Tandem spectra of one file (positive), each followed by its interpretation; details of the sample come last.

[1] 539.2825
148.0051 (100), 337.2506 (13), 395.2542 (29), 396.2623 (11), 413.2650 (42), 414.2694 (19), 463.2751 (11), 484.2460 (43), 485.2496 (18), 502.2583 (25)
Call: Tentative composition C26H45NNaO7S+. What was isolated is the M+1 isotope of that ion. (p = 0.71). Elutes at 285 s.

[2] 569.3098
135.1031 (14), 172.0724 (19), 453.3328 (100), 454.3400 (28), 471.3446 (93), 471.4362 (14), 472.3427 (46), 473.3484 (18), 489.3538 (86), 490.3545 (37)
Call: Ion C28H50NaO8S+, likely [M+Na]+ of C28H50O8S; structure open. Elutes at 334 s.

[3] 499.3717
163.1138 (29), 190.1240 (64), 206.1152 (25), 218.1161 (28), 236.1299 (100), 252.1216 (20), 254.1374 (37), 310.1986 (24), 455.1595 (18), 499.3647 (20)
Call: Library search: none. No formula scored well. Elutes at 533 s.

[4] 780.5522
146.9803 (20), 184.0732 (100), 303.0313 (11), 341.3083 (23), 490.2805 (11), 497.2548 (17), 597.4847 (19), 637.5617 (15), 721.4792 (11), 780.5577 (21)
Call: Likely the lipid PC 36:5 (C44H78NO8P, [M+H]+). (p = 0.75). Elutes at 553 s.

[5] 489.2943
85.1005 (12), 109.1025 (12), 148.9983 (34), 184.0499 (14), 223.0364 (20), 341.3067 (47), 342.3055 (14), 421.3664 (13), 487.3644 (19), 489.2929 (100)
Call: Tentative composition C23H47NaO7P+. Elutes at 544 s.

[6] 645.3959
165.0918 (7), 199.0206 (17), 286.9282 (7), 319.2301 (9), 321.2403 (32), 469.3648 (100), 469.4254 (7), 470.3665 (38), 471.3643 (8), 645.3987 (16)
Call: Tentative composition C35H58NaO9+. (p = 0.80). Elutes at 468 s.

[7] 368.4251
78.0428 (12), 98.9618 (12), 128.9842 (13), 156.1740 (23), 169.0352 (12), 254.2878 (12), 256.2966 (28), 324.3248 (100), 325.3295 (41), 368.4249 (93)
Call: Ion C25H54N+, likely [M]+ of C25H54N; structure open. Much of the strong signal is not assigned to this ion. Elutes at 499 s.

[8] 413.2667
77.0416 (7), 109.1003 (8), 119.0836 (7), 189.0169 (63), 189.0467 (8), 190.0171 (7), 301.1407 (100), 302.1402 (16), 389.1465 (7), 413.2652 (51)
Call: Tentatively Diisooctyl phthalate, CC(C)CCCCCOC(=O)c1ccccc1C(=O)OCCCCCC(C)C or a related isomer (C24H38O4, [M+Na]+). Likely class: Benzene and substituted derivatives. (p = 0.56). Elutes at 592 s.
Chance of each structure for C24H38O4 [M+Na]+: Dioctyl Phthalate, CCCCCCCCOC(=O)c1ccccc1C(=O)OCCCCCCCC: 26%; Diisooctyl phthalate, CC(C)CCCCCOC(=O)c1ccccc1C(=O)OCCCCCC(C)C: 13%; other: 61%

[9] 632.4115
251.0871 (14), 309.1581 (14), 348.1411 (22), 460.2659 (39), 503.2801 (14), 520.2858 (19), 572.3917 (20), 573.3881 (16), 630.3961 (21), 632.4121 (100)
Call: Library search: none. No formula scored well. Losses from the precursor: C2H4O2 to 572.3917. Elutes at 545 s.

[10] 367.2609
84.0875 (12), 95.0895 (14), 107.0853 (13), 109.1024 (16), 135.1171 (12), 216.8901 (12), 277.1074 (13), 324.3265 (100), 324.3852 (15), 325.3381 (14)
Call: Tentative composition C25H35O2+. This spectrum alone may not be enough to confirm it. Much of the strong signal is not assigned to this ion. Elutes at 578 s.

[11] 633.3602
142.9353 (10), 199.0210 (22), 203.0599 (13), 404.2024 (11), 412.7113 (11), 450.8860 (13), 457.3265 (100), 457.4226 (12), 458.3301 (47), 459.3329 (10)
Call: Tentative composition C33H54NaO10+. (p = 0.87). Elutes at 384 s.

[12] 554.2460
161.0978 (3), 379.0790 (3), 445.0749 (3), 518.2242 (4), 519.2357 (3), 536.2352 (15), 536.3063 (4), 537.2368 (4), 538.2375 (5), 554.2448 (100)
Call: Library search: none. No formula scored well. Losses from the precursor: H2O to 536.2352, 2 H2O to 518.2242. Elutes at 286 s.

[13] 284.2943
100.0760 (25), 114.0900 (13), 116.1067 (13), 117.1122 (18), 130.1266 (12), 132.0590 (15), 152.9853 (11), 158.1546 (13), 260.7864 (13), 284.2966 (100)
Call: The ion is C18H38NO+. Elutes at 559 s.

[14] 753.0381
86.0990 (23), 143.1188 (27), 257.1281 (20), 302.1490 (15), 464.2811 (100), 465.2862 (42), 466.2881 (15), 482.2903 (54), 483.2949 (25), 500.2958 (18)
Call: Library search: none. No formula scored well. Low-mass fragments fit 143.1188 C7H15N2O+. Elutes at 312 s.

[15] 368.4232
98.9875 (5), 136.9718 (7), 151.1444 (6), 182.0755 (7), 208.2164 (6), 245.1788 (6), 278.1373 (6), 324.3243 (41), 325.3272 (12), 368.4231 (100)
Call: Tentative composition C25H54N+. A better scan would help confirm this. Elutes at 566 s.

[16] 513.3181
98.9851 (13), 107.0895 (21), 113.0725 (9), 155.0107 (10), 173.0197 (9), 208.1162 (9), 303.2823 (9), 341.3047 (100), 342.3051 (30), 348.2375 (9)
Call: A weak lead: LPG 18:0, C24H49O9P, [M+H]+. (p = 0.52). Elutes at 470 s.

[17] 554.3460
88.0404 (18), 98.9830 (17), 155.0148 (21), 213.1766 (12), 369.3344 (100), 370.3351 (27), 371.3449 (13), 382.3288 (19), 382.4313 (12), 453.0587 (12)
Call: Tentative composition C26H53NO9P+. Elutes at 490 s.

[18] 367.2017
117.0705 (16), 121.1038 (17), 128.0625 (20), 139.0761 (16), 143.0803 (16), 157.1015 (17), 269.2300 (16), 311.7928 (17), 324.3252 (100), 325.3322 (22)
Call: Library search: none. No formula scored well. Low-mass fragments fit 157.1015 C12H13+, 139.0761 C8H11O2+, 117.0705 C9H9+. Elutes at 509 s.

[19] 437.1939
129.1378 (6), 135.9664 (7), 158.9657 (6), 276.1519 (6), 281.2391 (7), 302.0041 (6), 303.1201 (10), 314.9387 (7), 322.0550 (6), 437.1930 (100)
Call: Tentative composition C24H30NaO6+. A better scan would help confirm this. Elutes at 368 s.

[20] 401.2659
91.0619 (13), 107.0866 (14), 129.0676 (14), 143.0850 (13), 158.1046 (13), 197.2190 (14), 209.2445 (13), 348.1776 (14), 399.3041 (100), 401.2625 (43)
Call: Tentative composition C23H38NaO4+. Another ion of the same compound would help confirm this. Much of the strong signal is not assigned to this ion. Elutes at 487 s.

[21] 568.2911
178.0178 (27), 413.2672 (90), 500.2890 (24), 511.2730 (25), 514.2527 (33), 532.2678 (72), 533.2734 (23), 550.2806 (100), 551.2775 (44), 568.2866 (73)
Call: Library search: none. No formula scored well. Losses from the precursor: H2O to 550.2806. Elutes at 280 s.

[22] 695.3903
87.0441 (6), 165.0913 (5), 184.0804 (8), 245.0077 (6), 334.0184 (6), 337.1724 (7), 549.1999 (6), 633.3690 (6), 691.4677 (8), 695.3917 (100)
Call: Tentative composition C39H60KO8+. Another ion of the same compound would help confirm this. Elutes at 517 s.

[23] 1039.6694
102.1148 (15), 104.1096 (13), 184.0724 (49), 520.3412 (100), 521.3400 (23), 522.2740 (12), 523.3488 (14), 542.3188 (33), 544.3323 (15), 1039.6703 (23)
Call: The ion is C52H101N2O14P2+. Another ion of the same compound would help confirm this. Much of the strong signal is not assigned to this ion. Elutes at 392 s.

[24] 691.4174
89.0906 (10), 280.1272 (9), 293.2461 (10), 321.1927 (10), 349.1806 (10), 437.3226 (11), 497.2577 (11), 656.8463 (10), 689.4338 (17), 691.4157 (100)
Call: Tentative composition C40H60NaO8+. Another ion of the same compound would help confirm this. Elutes at 564 s.

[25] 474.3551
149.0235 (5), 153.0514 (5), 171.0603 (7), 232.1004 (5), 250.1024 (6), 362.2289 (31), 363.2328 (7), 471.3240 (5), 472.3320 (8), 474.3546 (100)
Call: Tentative composition C29H48NO4+. A better scan would help confirm this. Elutes at 592 s.

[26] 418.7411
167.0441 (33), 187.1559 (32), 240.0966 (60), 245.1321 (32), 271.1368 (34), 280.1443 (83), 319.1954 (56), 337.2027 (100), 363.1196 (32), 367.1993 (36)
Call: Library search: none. No formula scored well. Elutes at 397 s.

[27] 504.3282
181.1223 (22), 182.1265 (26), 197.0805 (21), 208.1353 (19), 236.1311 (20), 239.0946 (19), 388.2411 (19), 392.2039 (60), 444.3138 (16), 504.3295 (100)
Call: Tentative composition C27H47NNaO6+. A better scan would help confirm this. Elutes at 526 s.

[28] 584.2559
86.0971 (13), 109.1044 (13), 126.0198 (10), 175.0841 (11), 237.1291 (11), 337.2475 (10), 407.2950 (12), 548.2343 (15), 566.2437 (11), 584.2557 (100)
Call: Ion C29H36ClFN7O3+, likely [M+H]+ of C29H35ClFN7O3; structure open. Likely class: Benzene and substituted derivatives. (p = 0.89). Elutes at 281 s.
Chance of each structure for C29H35ClFN7O3 [M+H]+: Sunvozertinib, C=CC(=O)Nc1cc(Nc2nccc(Nc3cc(Cl)c(F)cc3C(C)(C)O)n2)c(OC)cc1N1CCC(N(C)C)C1: 47%; other: 53%

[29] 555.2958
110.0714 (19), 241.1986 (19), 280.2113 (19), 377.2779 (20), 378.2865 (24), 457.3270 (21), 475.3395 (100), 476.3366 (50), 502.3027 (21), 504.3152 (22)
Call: Tentative composition C27H48NaO8S+. Elutes at 319 s.

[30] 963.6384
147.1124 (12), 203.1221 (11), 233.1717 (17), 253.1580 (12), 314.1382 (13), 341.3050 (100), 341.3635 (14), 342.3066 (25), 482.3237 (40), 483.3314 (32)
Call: Tentative composition C46H97N2O14P2+. A better scan would help confirm this. (p = 0.73). Elutes at 439 s.

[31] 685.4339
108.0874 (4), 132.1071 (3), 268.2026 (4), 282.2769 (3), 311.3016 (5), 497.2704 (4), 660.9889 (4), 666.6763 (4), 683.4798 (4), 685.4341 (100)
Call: Tentative composition C42H63NaO4P+. Another ion of the same compound would help confirm this. Elutes at 581 s.

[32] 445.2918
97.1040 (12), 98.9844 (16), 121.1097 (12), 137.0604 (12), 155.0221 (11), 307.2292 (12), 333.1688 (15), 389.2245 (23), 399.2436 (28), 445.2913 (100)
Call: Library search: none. No formula scored well. Low-mass fragments fit 137.0604 C8H9O2+. Elutes at 545 s.

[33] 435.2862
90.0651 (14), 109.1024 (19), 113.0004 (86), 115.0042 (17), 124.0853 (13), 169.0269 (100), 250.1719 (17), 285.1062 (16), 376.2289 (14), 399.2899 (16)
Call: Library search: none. No formula scored well. Elutes at 533 s.

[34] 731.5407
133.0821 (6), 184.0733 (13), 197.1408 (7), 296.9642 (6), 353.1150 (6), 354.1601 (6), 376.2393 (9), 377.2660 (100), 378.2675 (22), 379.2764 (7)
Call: The ion is C42H76NaO8+. A better scan would help confirm this. (p = 0.92). Elutes at 484 s.

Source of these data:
Organism or sample type: Mus musculus
MS platform: maXis
Study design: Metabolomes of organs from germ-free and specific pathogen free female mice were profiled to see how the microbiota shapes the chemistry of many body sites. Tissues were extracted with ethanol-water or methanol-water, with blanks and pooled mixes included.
Run details: sex: female; extract: ethanol-water (9:1); method: extraction ethanol-water (9:1); C18 positive ESI; genotype: germ free; health: healthy
Project: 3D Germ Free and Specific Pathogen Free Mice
Keywords: mouse
